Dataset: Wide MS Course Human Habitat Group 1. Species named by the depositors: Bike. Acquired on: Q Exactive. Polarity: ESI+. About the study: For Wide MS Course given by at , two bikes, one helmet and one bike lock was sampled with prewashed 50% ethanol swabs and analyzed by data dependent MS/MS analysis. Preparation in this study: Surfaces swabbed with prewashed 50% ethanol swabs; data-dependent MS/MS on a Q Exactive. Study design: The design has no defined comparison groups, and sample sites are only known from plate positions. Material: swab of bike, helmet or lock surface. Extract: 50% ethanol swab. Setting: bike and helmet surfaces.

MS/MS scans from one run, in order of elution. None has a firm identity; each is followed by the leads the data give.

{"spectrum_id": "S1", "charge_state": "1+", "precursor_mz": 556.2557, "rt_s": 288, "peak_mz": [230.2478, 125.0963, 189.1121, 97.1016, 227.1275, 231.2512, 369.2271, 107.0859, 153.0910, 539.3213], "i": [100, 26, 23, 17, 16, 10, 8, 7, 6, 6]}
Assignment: Low-mass fragments fit 125.0963 C8H13O+, 107.0859 C8H11+, 97.1016 C7H13+. Ranked ion formulas (unconfirmed): C30H38NO9+ (87% of fragment height).

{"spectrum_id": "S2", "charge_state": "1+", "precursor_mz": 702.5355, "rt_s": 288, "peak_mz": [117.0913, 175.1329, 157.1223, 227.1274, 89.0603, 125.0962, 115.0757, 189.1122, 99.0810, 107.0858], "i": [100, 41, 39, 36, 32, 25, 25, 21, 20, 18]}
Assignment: Best ion formula, uncertain: C35H76NO12+. This spectrum alone may not be enough to confirm it.
Candidates for C35H72O12 [M+NH4]+, with the chance of each: CCCCCCCCCCCCCOCCOCCOCCOCCOCCOCCOCCOCCOCCOCCOCCO (25%); something else (75%)
Assigned peaks: 227.1274 = C12H19O4+; 189.1122 = C9H17O4+; 175.1329 = C9H19O3+; 157.1223 = C9H17O2+; 125.0962 = C8H13O+; 117.0913 = C6H13O2+; 115.0757 = C6H11O2+; 107.0858 = C8H11+; 99.0810 = C6H11O+; 89.0603 = C4H9O2+

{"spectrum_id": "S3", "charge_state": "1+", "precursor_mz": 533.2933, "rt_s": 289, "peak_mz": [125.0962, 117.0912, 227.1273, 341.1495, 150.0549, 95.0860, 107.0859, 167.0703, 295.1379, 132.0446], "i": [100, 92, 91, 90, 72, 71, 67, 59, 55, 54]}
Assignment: Best ion formula, uncertain: C24H46NaO11+. This spectrum alone may not be enough to confirm it.
Candidates for C24H46O11 [M+Na]+, with the chance of each: CCCCCCCC(=O)OCCOCCOCCOCCOCCOCCOCCOCC(=O)O (14%); CCCCC(CC)C(=O)OCCOCCOCCOCCOCCOCCOCCOCC(=O)O (8%); something else (78%)
Assigned peaks: 227.1273 = C12H19O4+; 167.0703 = C9H11O3+; 125.0962 = C8H13O+; 117.0912 = C6H13O2+; 107.0859 = C8H11+; 95.0860 = C7H11+

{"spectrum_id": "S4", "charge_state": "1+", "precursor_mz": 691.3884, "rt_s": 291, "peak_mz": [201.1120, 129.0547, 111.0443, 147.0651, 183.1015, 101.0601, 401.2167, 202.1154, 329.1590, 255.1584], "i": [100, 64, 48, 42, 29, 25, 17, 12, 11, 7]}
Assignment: Best ion formula, uncertain: C34H59O14+. Another ion of the same compound would help confirm this.
Assigned peaks: 401.2167 = C20H33O8+; 329.1590 = C16H25O7+; 255.1584 = C14H23O4+; 201.1120 = C10H17O4+; 183.1015 = C10H15O3+; 147.0651 = C6H11O4+; 129.0547 = C6H9O3+; 111.0443 = C6H7O2+; 101.0601 = C5H9O2+

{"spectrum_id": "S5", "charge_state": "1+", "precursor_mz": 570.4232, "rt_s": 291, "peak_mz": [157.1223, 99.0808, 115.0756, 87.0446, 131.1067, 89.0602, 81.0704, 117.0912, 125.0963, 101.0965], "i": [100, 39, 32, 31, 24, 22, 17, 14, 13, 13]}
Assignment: Low-mass fragments fit 157.1223 C9H17O2+, 131.1067 C7H15O2+, 125.0963 C8H13O+, 117.0912 C6H13O2+, 115.0756 C6H11O2+, 101.0965 C6H13O+, 99.0808 C6H11O+, 89.0602 C4H9O2+, 87.0446 C4H7O2+, 81.0704 C6H9+. Commonly read as 89.0602 (polyethylene glycol unit), though other structures fit.

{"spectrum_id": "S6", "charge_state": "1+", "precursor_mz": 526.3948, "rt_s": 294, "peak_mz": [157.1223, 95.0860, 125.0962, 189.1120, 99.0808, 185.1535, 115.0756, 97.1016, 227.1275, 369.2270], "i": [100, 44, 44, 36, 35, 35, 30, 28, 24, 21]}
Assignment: Ranked ion formulas (unconfirmed): C26H56NO9+ (88% of fragment height). Top candidate: [M+NH4]+ of C26H52O9. Assuming C26H56NO9+: main product ions: 227.1275 C12H19O4+, 189.1120 C9H17O4+, 185.1535 C11H21O2+, 157.1223 C9H17O2+, 125.0962 C8H13O+, 115.0756 C6H11O2+, 99.0808 C6H11O+, 97.1016 C7H13+, 95.0860 C7H11+.

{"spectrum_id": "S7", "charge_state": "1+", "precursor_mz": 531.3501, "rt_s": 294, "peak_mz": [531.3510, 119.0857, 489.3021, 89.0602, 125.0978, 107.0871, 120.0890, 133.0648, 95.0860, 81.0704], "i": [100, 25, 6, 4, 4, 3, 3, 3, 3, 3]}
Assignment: Low-mass fragments fit 119.0857 C9H11+, 95.0860 C7H11+, 89.0602 C4H9O2+, 81.0704 C6H9+. Commonly read as 89.0602 (polyethylene glycol unit), though other structures fit.

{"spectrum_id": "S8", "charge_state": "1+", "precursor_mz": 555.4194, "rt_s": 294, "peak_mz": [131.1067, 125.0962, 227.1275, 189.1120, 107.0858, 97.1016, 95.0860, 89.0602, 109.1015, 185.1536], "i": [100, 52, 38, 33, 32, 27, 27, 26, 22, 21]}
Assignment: Low-mass fragments fit 131.1067 C7H15O2+, 125.0962 C8H13O+, 109.1015 C8H13+, 107.0858 C8H11+, 97.1016 C7H13+, 95.0860 C7H11+, 89.0602 C4H9O2+. Commonly read as 89.0602 (polyethylene glycol unit), though other structures fit.

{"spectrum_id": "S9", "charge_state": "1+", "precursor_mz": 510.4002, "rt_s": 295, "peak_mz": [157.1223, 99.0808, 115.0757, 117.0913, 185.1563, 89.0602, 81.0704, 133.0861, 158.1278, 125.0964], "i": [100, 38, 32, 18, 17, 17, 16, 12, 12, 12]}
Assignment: Ranked ion formulas (unconfirmed): C26H56NO8+ (87% of fragment height). Top candidate: [M+NH4]+ of C26H52O8. Assuming C26H56NO8+: assigned ions: 157.1223 C9H17O2+, 133.0861 C6H13O3+, 125.0964 C8H13O+, 117.0913 C6H13O2+, 115.0757 C6H11O2+, 99.0808 C6H11O+, 89.0602 C4H9O2+, 81.0704 C6H9+.

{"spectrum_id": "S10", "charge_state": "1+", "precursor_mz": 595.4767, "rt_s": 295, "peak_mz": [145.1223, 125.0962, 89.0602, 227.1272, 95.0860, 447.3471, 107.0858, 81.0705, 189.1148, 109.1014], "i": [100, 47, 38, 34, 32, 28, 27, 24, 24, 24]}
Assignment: Low-mass fragments fit 145.1223 C8H17O2+, 125.0962 C8H13O+, 109.1014 C8H13+, 107.0858 C8H11+, 95.0860 C7H11+, 89.0602 C4H9O2+, 81.0705 C6H9+. Commonly read as 89.0602 (polyethylene glycol unit), though other structures fit.

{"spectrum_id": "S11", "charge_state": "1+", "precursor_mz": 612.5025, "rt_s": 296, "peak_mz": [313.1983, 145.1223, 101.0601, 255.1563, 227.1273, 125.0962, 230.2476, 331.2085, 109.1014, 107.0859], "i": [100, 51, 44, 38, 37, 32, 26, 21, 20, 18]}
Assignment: Low-mass fragments fit 145.1223 C8H17O2+, 125.0962 C8H13O+, 109.1014 C8H13+, 107.0859 C8H11+, 101.0601 C5H9O2+.

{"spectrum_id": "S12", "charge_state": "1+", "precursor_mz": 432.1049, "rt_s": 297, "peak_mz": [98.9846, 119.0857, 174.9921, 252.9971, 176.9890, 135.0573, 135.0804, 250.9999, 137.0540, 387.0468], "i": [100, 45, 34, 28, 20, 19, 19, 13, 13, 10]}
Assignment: Low-mass fragments fit 135.0804 C9H11O+, 119.0857 C9H11+.

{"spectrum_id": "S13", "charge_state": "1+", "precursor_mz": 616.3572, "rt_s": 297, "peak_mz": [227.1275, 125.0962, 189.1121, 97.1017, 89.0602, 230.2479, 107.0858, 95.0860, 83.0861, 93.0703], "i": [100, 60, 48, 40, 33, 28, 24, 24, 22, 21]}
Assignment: Low-mass fragments fit 125.0962 C8H13O+, 107.0858 C8H11+, 97.1017 C7H13+, 95.0860 C7H11+, 93.0703 C7H9+, 89.0602 C4H9O2+, 83.0861 C6H11+. Commonly read as 89.0602 (polyethylene glycol unit), though other structures fit.

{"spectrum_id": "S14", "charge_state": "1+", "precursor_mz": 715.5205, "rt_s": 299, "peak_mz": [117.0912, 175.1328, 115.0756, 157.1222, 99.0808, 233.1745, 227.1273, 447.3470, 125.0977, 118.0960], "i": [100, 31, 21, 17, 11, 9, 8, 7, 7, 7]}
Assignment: [M+H]+ of C36H74O13; best candidate, uncertain: PPG (12), CC(O)COC(C)COC(C)COC(C)COC(C)COC(C)COC(C)COC(C)COC(C)COC(C)COC(C)COC(C)CO. Likely class: Organooxygen compounds.
Candidates for C36H74O13 [M+H]+, with the chance of each: PPG (12), CC(O)COC(C)COC(C)COC(C)COC(C)COC(C)COC(C)COC(C)COC(C)COC(C)COC(C)COC(C)CO (66%); something else (34%)
Assigned peaks: 233.1745 = C12H25O4+; 227.1273 = C12H19O4+; 175.1328 = C9H19O3+; 157.1222 = C9H17O2+; 117.0912 = C6H13O2+; 115.0756 = C6H11O2+; 99.0808 = C6H11O+

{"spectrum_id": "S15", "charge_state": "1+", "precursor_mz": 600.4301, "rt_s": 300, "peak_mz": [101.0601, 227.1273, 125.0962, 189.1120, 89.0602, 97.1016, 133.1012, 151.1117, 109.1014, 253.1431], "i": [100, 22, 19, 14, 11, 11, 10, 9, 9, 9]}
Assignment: Low-mass fragments fit 151.1117 C10H15O+, 133.1012 C10H13+, 125.0962 C8H13O+, 109.1014 C8H13+, 101.0601 C5H9O2+, 97.1016 C7H13+, 89.0602 C4H9O2+.

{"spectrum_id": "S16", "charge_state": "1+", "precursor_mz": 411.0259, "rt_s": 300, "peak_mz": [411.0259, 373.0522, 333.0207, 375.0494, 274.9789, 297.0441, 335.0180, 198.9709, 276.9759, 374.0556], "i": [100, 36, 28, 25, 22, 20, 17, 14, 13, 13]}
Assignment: Losses from the precursor: HCl to 375.0494.

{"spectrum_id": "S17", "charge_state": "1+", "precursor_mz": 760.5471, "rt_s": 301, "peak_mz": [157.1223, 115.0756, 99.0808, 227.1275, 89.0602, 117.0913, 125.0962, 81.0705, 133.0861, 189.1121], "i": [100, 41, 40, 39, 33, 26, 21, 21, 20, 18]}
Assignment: Low-mass fragments fit 157.1223 C9H17O2+, 133.0861 C6H13O3+, 125.0962 C8H13O+, 117.0913 C6H13O2+, 115.0756 C6H11O2+, 99.0808 C6H11O+, 89.0602 C4H9O2+, 81.0705 C6H9+. Commonly read as 133.0861 (polyethylene glycol unit), 89.0602 (polyethylene glycol unit), though other structures fit.

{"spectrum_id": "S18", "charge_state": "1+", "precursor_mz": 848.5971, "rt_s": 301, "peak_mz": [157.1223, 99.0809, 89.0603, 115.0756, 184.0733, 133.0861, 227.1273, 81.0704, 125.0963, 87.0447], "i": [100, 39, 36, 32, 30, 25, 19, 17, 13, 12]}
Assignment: Low-mass fragments fit 157.1223 C9H17O2+, 133.0861 C6H13O3+, 125.0963 C8H13O+, 115.0756 C6H11O2+, 99.0809 C6H11O+, 89.0603 C4H9O2+, 87.0447 C4H7O2+, 81.0704 C6H9+. Commonly read as 133.0861 (polyethylene glycol unit), 89.0603 (polyethylene glycol unit), though other structures fit.

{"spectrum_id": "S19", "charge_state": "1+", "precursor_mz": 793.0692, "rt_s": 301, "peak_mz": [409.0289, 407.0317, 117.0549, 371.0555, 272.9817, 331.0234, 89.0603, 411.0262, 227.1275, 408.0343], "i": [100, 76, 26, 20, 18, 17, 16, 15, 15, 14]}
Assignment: Low-mass fragments fit 117.0549 C5H9O3+, 89.0603 C4H9O2+. Commonly read as 89.0603 (polyethylene glycol unit), though other structures fit.

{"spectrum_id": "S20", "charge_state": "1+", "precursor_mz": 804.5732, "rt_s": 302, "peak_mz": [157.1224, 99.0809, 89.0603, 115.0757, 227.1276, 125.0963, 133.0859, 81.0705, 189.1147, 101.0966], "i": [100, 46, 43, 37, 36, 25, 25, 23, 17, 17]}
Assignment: Low-mass fragments fit 157.1224 C9H17O2+, 133.0859 C6H13O3+, 125.0963 C8H13O+, 115.0757 C6H11O2+, 101.0966 C6H13O+, 99.0809 C6H11O+, 89.0603 C4H9O2+, 81.0705 C6H9+. Commonly read as 133.0859 (polyethylene glycol unit), 89.0603 (polyethylene glycol unit), though other structures fit.

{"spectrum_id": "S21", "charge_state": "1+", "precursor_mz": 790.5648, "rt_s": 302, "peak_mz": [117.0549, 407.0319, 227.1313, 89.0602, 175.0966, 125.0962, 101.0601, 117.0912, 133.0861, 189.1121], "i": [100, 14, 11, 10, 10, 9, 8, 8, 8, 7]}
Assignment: Low-mass fragments fit 133.0861 C6H13O3+, 125.0962 C8H13O+, 117.0912 C6H13O2+, 117.0549 C5H9O3+, 101.0601 C5H9O2+, 89.0602 C4H9O2+.

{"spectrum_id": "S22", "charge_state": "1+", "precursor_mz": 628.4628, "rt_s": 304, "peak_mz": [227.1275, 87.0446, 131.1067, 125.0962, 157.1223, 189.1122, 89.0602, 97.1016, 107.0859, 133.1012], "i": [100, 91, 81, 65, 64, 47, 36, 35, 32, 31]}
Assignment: Best ion formula, uncertain: C31H66NO11+. Another ion of the same compound would help confirm this.
Assigned peaks: 227.1275 = C12H19O4+; 189.1122 = C9H17O4+; 157.1223 = C9H17O2+; 133.1012 = C10H13+; 131.1067 = C7H15O2+; 125.0962 = C8H13O+; 107.0859 = C8H11+; 97.1016 = C7H13+; 89.0602 = C4H9O2+; 87.0446 = C4H7O2+

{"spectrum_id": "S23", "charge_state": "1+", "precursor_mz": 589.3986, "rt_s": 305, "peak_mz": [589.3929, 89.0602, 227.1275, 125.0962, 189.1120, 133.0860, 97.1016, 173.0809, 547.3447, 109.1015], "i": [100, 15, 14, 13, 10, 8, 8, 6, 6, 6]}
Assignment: Low-mass fragments fit 133.0860 C6H13O3+, 125.0962 C8H13O+, 109.1015 C8H13+, 97.1016 C7H13+, 89.0602 C4H9O2+. Commonly read as 133.0860 (polyethylene glycol unit), 89.0602 (polyethylene glycol unit), though other structures fit.

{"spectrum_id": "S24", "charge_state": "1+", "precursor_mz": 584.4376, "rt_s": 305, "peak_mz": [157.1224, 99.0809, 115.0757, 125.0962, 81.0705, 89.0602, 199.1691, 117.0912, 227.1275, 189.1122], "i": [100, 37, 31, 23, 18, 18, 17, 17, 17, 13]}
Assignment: Low-mass fragments fit 157.1224 C9H17O2+, 125.0962 C8H13O+, 117.0912 C6H13O2+, 115.0757 C6H11O2+, 99.0809 C6H11O+, 89.0602 C4H9O2+, 81.0705 C6H9+. Commonly read as 89.0602 (polyethylene glycol unit), though other structures fit. Ranked ion formulas (unconfirmed): C29H62NO10+ (96% of fragment height).

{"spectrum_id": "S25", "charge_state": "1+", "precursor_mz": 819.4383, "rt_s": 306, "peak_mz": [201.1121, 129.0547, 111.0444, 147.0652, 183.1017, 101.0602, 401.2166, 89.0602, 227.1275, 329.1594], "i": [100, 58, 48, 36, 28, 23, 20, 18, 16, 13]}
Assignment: Low-mass fragments fit 147.0652 C6H11O4+, 129.0547 C6H9O3+, 111.0444 C6H7O2+, 101.0602 C5H9O2+, 89.0602 C4H9O2+. Commonly read as 89.0602 (polyethylene glycol unit), though other structures fit.

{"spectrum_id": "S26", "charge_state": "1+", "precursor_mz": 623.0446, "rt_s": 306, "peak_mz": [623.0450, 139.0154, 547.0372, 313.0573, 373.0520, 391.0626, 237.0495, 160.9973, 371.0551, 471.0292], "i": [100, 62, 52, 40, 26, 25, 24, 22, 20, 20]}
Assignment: No annotation.

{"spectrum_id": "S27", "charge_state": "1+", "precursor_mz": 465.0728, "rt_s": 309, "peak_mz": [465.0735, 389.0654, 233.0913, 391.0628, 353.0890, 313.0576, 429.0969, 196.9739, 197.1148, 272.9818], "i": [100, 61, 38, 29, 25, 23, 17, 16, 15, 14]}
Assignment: Losses from the precursor: HCl to 429.0969.

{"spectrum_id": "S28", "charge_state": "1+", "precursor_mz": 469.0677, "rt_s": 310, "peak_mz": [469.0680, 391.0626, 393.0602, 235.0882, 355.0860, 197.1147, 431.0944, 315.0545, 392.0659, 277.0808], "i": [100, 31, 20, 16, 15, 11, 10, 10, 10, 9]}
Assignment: Unassigned.

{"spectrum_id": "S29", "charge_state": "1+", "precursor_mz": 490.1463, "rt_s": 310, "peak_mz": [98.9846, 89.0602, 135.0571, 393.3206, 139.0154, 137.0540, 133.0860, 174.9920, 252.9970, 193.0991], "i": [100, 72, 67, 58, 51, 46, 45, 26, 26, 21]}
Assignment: Low-mass fragments fit 133.0860 C6H13O3+, 89.0602 C4H9O2+. Commonly read as 133.0860 (polyethylene glycol unit), 89.0602 (polyethylene glycol unit), though other structures fit.

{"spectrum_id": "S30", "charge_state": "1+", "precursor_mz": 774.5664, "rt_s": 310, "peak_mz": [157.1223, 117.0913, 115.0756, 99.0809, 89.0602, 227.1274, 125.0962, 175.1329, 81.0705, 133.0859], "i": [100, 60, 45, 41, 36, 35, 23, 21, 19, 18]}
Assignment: Low-mass fragments fit 157.1223 C9H17O2+, 133.0859 C6H13O3+, 125.0962 C8H13O+, 117.0913 C6H13O2+, 115.0756 C6H11O2+, 99.0809 C6H11O+, 89.0602 C4H9O2+, 81.0705 C6H9+. Commonly read as 133.0859 (polyethylene glycol unit), 89.0602 (polyethylene glycol unit), though other structures fit.

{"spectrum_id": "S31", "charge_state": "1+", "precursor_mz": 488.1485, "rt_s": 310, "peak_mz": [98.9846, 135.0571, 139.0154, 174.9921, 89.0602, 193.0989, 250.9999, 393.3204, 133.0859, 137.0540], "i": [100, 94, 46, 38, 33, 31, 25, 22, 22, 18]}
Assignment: Low-mass fragments fit 133.0859 C6H13O3+, 89.0602 C4H9O2+. Commonly read as 133.0859 (polyethylene glycol unit), 89.0602 (polyethylene glycol unit), though other structures fit.

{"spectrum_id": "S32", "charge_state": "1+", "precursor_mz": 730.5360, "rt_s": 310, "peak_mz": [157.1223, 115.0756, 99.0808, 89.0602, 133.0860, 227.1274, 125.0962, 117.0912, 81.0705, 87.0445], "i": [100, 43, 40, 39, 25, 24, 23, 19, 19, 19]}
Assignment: Low-mass fragments fit 157.1223 C9H17O2+, 133.0860 C6H13O3+, 125.0962 C8H13O+, 117.0912 C6H13O2+, 115.0756 C6H11O2+, 99.0808 C6H11O+, 89.0602 C4H9O2+, 87.0445 C4H7O2+, 81.0705 C6H9+. Commonly read as 133.0860 (polyethylene glycol unit), 89.0602 (polyethylene glycol unit), though other structures fit. Ranked ion formulas (unconfirmed): C40H77NO8P+ (96% of fragment height).

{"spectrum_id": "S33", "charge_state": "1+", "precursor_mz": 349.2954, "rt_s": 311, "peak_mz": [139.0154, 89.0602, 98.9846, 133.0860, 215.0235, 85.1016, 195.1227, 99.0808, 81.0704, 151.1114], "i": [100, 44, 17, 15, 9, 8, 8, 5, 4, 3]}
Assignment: Best ion formula, uncertain: C19H41O5+. This scan alone may not settle the call. Some main peaks are unassigned, so the spectrum may be mixed.

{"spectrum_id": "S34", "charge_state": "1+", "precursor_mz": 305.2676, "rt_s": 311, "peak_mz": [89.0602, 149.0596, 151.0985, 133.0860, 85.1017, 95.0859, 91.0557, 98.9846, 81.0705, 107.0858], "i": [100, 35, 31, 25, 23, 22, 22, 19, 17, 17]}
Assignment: Ion C17H37O4+, likely [M+H]+ of C17H36O4; structure open. Likely class: Organooxygen compounds. This scan alone may not settle the call.
Candidates for C17H36O4 [M+H]+, with the chance of each: 2-[2-(2-undecoxyethoxy)ethoxy]ethanol, CCCCCCCCCCCOCCOCCOCCO (38%); something else (62%)
Assigned peaks: 107.0858 = C8H11+; 95.0859 = C7H11+; 85.1017 = C6H13+; 81.0705 = C6H9+
